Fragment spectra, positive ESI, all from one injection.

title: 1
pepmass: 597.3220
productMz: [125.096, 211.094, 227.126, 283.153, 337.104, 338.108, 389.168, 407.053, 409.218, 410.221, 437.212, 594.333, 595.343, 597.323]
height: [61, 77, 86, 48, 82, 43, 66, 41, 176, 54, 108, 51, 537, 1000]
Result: The ion is C29H50NaO11+. A better scan would help confirm this. tR 5.8 min.

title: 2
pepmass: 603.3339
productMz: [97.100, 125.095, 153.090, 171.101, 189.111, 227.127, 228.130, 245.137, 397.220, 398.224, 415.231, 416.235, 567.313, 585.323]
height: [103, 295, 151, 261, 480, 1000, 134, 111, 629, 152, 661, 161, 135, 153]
ann: ["C7H13+", "C8H13O+", "C9H13O2+", "C9H15O3+", "C9H17O4+", "C12H19O4+", null, "C12H21O5+", "C21H33O7+", null, "C21H35O8+ loss of C9H16O4", null, "C30H47O10+ loss of 2 H2O", "C30H49O11+ loss of H2O"]
Result: Best ion formula, uncertain: C30H51O12+. This ion alone may not settle the call. tR 5.8 min.

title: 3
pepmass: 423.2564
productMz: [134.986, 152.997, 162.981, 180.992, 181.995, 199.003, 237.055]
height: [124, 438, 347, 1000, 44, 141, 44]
ann: ["C3H4O4P+", "C3H6O5P+", null, "C4H6O6P+", null, null, null]
Result: Tentatively dibutyl 2-dibutoxyphosphorylbutanedioate, CCCCOC(=O)CC(C(=O)OCCCC)P(=O)(OCCCC)OCCCC (C20H39O7P, [M+H]+). A better scan would help confirm this. tR 7.5 min.
Candidates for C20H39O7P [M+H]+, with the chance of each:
  dibutyl 2-dibutoxyphosphorylbutanedioate, CCCCOC(=O)CC(C(=O)OCCCC)P(=O)(OCCCC)OCCCC, p=0.50
  not listed, p=0.50

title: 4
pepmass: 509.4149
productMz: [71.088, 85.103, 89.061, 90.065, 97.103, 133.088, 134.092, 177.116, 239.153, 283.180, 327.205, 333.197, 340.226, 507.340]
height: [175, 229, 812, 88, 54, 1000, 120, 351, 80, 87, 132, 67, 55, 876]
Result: Fragments with one fitting formula: 89.061 C4H9O2+, 85.103 C6H13+, 71.088 C5H11+. Possible markers: 89.061 (polyethylene glycol unit). tR 7.3 min.

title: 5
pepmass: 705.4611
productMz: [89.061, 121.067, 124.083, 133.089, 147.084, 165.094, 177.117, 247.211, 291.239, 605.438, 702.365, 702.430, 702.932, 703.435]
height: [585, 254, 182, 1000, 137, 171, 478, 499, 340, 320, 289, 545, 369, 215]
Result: Fragments with one fitting formula: 89.061 C4H9O2+. Possible markers: 89.061 (polyethylene glycol unit). tR 6.9 min.

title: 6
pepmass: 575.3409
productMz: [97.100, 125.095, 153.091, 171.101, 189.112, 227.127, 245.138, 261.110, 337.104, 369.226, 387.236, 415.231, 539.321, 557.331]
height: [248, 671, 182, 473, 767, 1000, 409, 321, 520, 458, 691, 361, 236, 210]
ann: ["C7H13+", "C8H13O+", "C9H13O2+", "C9H15O3+", "C9H17O4+", "C12H19O4+", "C12H21O5+", "C15H17O4+", null, "C20H33O6+", "C20H35O7+ loss of C9H16O4", "C21H35O8+ loss of C8H16O3", "C29H47O9+ loss of 2 H2O", "C29H49O10+ loss of H2O"]
Result: Best ion formula, uncertain: C29H51O11+. tR 5.7 min.

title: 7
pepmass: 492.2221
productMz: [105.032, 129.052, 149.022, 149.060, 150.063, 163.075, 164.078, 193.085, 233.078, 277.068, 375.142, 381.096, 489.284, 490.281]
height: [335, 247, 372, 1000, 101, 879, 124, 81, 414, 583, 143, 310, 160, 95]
ann: ["C7H5O+", null, "C8H5O3+", "C9H9O2+", null, "C10H11O2+", null, "C11H13O3+", null, null, "C20H23O7+ loss of C5H11NO2", null, null, null]
Result: C25H34NO9+; most likely C25H30O9 as [M+NH4]+. No structure assigned. Likely class: Benzene and substituted derivatives. This ion alone may not settle the call. tR 5.7 min.

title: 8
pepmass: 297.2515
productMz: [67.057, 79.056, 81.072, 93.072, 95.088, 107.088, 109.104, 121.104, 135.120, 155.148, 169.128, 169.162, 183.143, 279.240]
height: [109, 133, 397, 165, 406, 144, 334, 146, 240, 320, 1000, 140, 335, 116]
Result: Mass differences fit H2O to 279.240. Fragments with one fitting formula: 93.072 C7H9+, 79.056 C6H7+. tR 7.0 min.

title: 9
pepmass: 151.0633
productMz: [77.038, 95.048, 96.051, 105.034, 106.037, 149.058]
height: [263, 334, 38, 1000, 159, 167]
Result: C6H7N4O+; most likely C6H6N4O as [M+H]+. No structure assigned. A better scan would help confirm this. tR 6.0 min.

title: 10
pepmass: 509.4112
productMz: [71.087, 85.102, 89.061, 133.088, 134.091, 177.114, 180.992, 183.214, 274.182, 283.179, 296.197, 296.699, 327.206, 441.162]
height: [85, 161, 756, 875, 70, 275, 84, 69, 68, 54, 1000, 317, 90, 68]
ann: ["C5H11+", "C6H13+", null, null, null, null, null, null, null, null, null, null, null, null]
Result: C27H57O8+; most likely C27H56O8 as [M+H]+. No structure assigned. A better scan would help confirm this. tR 7.5 min.
Candidates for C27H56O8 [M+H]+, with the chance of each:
  CCCCCCCCCCCCCOCCOCCOCCOCCOCCOCCOCCO, p=0.09
  CC(C)CCCCCCCCCCOCCOCCOCCOCCOCCOCCOCCO, p=0.07
  not listed, p=0.84

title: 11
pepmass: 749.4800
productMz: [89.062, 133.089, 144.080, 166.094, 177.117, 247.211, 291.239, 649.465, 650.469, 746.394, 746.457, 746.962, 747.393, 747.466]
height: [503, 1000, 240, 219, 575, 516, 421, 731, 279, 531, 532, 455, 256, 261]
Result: Fragments with one fitting formula: 89.062 C4H9O2+. Possible markers: 89.062 (polyethylene glycol unit). tR 6.9 min.

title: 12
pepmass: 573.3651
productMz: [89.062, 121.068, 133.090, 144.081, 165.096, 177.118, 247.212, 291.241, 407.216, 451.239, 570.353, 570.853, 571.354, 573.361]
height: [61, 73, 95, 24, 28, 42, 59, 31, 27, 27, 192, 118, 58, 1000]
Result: No confident match or formula. tR 7.0 min.

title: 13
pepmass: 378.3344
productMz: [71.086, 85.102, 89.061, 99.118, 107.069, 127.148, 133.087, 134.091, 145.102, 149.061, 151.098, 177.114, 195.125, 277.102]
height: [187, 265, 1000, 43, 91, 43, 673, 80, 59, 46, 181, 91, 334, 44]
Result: Fragments with one fitting formula: 107.069 C4H11O3+, 89.061 C4H9O2+, 85.102 C6H13+, 71.086 C5H11+. Possible markers: 89.061 (polyethylene glycol unit). tR 7.5 min.

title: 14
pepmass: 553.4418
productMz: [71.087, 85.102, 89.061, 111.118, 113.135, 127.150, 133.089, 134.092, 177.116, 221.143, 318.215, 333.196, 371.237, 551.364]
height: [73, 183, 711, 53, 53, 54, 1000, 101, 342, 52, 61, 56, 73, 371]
ann: ["C5H11+", "C6H13+", null, "C8H15+", null, null, null, null, null, null, null, null, "C15H35N2O8+ loss of C13H26", null]
Result: Best ion formula, uncertain: C28H61N2O8+. This ion alone may not settle the call. tR 7.3 min.

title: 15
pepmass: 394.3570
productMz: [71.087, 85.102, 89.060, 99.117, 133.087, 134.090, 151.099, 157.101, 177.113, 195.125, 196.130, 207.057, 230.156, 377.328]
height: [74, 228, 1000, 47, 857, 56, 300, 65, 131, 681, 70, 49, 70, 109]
ann: ["C5H11+", "C6H13+", null, "C7H15+", null, null, null, null, null, null, null, null, null, "C21H45O5+ loss of NH3"]
Result: C21H48NO5+; most likely C21H44O5 as [M+NH4]+. No structure assigned. A better scan would help confirm this. tR 7.6 min.
Candidates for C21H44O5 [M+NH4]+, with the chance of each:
  2-[2-[2-(2-tridecoxyethoxy)ethoxy]ethoxy]ethanol, CCCCCCCCCCCCCOCCOCCOCCOCCO, p=0.12
  2-[2-[2-(2-tridecan-7-yloxyethoxy)ethoxy]ethoxy]ethanol, CCCCCCC(CCCCCC)OCCOCCOCCOCCO, p=0.06
  CCCCCCCCCCCC(C)OCCOCCOCCOCCO (in silico), p=0.04
  not listed, p=0.78

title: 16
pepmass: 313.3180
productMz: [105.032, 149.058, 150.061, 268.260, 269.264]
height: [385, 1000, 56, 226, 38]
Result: Best ion formula, uncertain: C19H41N2O+. Some main peaks are unassigned, so the spectrum may be mixed. tR 6.1 min.

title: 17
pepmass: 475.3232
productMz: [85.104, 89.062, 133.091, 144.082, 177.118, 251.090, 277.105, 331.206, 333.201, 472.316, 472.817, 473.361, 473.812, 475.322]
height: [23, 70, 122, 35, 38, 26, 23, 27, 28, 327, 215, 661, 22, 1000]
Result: Best ion formula, uncertain: C27H43N2O5+. This spectrum alone may not be enough to confirm it. Some main peaks are unassigned, so the spectrum may be mixed. tR 7.2 min.

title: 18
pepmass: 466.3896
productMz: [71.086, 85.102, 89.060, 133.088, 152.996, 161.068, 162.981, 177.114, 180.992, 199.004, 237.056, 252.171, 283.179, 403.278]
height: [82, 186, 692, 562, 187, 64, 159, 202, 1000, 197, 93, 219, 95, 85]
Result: Fragments with one fitting formula: 89.060 C4H9O2+, 85.102 C6H13+, 71.086 C5H11+. Possible markers: 89.060 (polyethylene glycol unit). tR 7.5 min.

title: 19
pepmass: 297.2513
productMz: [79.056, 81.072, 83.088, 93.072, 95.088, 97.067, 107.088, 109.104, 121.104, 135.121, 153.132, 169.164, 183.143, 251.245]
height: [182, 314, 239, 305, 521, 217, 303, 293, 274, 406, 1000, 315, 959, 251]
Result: Mass differences fit CH2O2 to 251.245. Fragments with one fitting formula: 81.072 C6H9+, 79.056 C6H7+. tR 7.1 min.

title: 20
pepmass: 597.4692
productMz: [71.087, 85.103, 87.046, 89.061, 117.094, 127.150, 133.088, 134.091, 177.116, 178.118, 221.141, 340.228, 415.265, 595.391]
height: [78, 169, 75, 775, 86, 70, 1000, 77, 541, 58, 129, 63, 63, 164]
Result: Fragments with one fitting formula: 127.150 C9H19+, 89.061 C4H9O2+, 87.046 C4H7O2+, 85.103 C6H13+, 71.087 C5H11+. Possible markers: 89.061 (polyethylene glycol unit). tR 7.3 min.

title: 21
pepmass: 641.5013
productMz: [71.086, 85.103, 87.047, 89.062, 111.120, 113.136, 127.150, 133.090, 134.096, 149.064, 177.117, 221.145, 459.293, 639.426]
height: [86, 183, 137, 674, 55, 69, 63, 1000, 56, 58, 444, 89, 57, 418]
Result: Fragments with one fitting formula: 127.150 C9H19+, 85.103 C6H13+, 71.086 C5H11+. tR 7.3 min.

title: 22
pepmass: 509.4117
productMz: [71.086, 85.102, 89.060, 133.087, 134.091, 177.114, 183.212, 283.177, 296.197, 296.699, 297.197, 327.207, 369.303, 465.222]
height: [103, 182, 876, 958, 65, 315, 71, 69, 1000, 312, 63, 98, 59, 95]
ann: ["C5H11+", "C6H13+", null, null, null, null, "C13H27+", "C12H27O7+", null, null, null, null, null, null]
Result: C27H57O8+; most likely C27H56O8 as [M+H]+. No structure assigned. A better scan would help confirm this. tR 7.5 min.
Candidates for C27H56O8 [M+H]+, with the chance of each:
  CCCCCCCCCCCCCOCCOCCOCCOCCOCCOCCOCCO, p=0.09
  CC(C)CCCCCCCCCCOCCOCCOCCOCCOCCOCCOCCO, p=0.07
  not listed, p=0.84

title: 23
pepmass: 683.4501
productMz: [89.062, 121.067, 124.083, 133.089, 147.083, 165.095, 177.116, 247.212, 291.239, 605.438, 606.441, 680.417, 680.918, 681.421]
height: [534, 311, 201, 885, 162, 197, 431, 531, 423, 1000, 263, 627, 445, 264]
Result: Unassigned. tR 6.9 min.

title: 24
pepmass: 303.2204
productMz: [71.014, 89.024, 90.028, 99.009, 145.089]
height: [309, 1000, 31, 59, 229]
ann: ["C3H3O2+", "C3H5O3+", null, "C4H3O3+", null]
Result: C16H31O5+; most likely C16H30O5 as [M+H]+. No structure assigned. A better scan would help confirm this. tR 7.5 min.
Candidates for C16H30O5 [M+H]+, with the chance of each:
  dibutyl 2-butoxybutanedioate, CCCCOC(=O)CC(OCCCC)C(=O)OCCCC, p=0.42
  bis(2-methylpropyl) 2-(2-methylpropoxy)butanedioate, CC(C)COC(=O)CC(OCC(C)C)C(=O)OCC(C)C, p=0.07
  not listed, p=0.51

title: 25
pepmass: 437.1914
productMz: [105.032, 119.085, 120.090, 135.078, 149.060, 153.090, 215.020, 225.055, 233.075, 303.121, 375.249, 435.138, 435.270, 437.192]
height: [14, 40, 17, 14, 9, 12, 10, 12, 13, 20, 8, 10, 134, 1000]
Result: Best ion formula, uncertain: C24H30NaO6+. A better scan would help confirm this. tR 5.8 min.

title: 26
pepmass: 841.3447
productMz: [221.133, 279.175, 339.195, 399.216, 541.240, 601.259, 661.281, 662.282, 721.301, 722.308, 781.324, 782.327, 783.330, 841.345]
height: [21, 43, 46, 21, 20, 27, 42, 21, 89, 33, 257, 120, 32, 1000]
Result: Mass differences fit C2H4O2 to 781.324, C6H12O6 to 661.281. tR 5.7 min.

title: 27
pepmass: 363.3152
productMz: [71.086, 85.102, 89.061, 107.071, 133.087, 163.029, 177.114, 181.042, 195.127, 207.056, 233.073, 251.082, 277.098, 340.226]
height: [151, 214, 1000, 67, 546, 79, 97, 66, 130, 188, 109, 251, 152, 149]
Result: Fragments with one fitting formula: 89.061 C4H9O2+, 85.102 C6H13+, 71.086 C5H11+. Possible markers: 89.061 (polyethylene glycol unit). tR 7.4 min.

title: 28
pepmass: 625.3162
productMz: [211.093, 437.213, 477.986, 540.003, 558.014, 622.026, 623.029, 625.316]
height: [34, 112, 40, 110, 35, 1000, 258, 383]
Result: Best ion formula, uncertain: C30H50NaO12+. A better scan would help confirm this. Some main peaks are unassigned, so the spectrum may be mixed. tR 5.8 min.

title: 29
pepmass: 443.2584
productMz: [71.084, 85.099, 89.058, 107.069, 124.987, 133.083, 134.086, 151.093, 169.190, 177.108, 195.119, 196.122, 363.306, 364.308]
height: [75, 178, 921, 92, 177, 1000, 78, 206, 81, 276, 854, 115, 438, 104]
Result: Best ion formula, uncertain: C21H41NaO6P+. This ion alone may not settle the call. tR 6.7 min.

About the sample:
Organism or sample type: Homo sapiens
MS platform: maXis
Preparation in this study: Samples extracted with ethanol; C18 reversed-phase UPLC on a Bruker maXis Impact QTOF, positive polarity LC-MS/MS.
Clinical group: healthy late preterm infant
Method: C18 RP-UPLC maXis Impact positive mode
Material: feces
